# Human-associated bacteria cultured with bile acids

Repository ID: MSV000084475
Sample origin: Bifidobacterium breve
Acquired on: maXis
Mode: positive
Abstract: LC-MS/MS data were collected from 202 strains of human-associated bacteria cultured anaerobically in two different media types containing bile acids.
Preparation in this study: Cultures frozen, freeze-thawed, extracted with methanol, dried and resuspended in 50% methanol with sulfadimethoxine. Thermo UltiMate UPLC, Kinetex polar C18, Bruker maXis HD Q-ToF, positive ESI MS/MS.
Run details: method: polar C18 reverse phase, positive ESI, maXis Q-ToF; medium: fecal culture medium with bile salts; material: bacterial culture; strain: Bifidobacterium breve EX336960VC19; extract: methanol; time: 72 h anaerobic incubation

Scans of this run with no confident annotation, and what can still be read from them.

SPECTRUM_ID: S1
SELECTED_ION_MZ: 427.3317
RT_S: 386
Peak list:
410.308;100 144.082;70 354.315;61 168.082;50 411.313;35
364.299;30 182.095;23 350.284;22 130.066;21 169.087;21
Ion formula probably C27H43N2O2+. This scan alone may not settle the call.

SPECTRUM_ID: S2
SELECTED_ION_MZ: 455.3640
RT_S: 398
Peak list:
438.339;100(C29H44NO2+ loss of NH3) 382.351;66 378.315;53(C27H40N+ loss of C2H7NO2) 168.081;44(C12H10N+) 144.080;44(C10H10N+)
439.344;37 383.349;29 393.335;28 282.281;27 392.338;25(C24H44N2O2+•)
Ion formula probably C29H47N2O2+. This scan alone may not settle the call.

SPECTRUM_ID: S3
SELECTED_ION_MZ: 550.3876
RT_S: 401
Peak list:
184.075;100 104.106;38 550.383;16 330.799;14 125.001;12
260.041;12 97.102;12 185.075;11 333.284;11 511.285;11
Composition C28H57NO7P+; not identified further.

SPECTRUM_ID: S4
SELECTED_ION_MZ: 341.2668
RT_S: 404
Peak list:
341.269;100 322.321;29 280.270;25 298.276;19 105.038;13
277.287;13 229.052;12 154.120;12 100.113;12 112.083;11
Low-mass fragments fit 100.113 C6H14N+. Formula: undetermined. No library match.

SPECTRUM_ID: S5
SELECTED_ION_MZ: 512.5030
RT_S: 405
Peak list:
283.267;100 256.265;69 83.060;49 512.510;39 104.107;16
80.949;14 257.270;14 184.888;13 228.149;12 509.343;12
Composition C32H66NO3+; not identified further. This scan alone may not settle the call. Some main peaks are unassigned, so the spectrum may be mixed.

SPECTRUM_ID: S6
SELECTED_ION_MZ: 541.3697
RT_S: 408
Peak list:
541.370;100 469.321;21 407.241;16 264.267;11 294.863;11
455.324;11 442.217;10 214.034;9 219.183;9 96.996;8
Formula: undetermined. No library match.

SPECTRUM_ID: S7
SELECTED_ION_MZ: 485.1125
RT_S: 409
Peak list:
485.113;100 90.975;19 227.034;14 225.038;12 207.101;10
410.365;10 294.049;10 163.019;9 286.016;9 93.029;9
Ion formula probably C23H21F3N2NaO3S+. This ion alone may not settle the call.

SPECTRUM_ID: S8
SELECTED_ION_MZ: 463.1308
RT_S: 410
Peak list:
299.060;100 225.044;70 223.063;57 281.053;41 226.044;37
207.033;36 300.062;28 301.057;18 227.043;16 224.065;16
Formula: undetermined. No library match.

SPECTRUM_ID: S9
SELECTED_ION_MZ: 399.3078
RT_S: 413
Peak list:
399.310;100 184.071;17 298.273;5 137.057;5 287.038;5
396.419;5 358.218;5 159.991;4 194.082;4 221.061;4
Formula: undetermined. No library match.

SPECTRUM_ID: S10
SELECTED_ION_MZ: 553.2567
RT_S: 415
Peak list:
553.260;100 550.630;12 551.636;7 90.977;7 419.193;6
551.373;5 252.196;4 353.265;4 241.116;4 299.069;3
Formula: undetermined. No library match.

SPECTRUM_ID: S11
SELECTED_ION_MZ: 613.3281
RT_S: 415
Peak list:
83.060;100(C4H7N2+) 216.923;19 184.892;15 111.048;14 156.112;13
167.058;13 145.051;12(C7H5N4+) 249.068;12 328.191;11 331.011;11
Ion formula probably C34H37N12+. This scan alone may not settle the call.

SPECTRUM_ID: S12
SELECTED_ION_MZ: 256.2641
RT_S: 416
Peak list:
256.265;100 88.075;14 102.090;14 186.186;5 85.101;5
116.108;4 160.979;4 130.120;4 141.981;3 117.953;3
C16H34NO+; most likely C16H33NO as [M+H]+. No structure assigned.

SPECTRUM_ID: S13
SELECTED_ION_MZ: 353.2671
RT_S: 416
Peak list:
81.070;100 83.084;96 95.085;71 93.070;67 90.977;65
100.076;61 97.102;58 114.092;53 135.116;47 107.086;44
Low-mass fragments fit 114.092 C6H12NO+, 107.086 C8H11+, 100.076 C5H10NO+, 97.102 C7H13+, 95.085 C7H11+, 93.070 C7H9+, 81.070 C6H9+. Formula: undetermined. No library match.

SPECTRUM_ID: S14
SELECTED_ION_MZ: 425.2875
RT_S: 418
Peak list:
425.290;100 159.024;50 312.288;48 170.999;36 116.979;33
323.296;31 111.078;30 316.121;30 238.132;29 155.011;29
Ion formula probably C22H42NaO6+. This scan alone may not settle the call. Some main peaks are unassigned, so the spectrum may be mixed.

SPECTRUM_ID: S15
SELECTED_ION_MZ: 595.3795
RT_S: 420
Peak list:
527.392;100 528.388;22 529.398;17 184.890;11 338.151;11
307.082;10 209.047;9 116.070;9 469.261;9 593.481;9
Low-mass fragments fit 116.070 C5H10NO2+. Formula: undetermined. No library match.

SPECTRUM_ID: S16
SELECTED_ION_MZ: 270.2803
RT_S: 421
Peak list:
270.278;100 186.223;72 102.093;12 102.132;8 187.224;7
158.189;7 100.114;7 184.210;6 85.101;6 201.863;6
Composition C17H36NO+; not identified further. This scan alone may not settle the call.

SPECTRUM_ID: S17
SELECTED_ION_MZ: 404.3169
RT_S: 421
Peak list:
120.080;100(C8H10N+) 166.087;45(C9H12NO2+) 121.064;34 138.089;14 264.267;12(C18H34N+)
121.086;11 81.070;9(C6H9+) 95.085;8(C7H11+) 195.955;8 252.949;8
Tentatively Phe-C16:0, CCCCCCCCCCCCCCCC(=O)NC(Cc1ccccc1)C(=O)O or a related isomer (C25H41NO3, [M+H]+).
Ranked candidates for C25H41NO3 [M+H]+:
- Phe-C16:0, CCCCCCCCCCCCCCCC(=O)NC(Cc1ccccc1)C(=O)O, p=0.56
- PABA-C18:0, CCCCCCCCCCCCCCCCCC(=O)Nc1ccc(C(=O)O)cc1, p=0.13
- none of these, p=0.31

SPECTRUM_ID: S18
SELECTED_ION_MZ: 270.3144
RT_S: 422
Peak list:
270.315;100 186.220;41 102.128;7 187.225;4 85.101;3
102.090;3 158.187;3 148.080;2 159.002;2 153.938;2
Composition C18H40N+; not identified further. This scan alone may not settle the call.
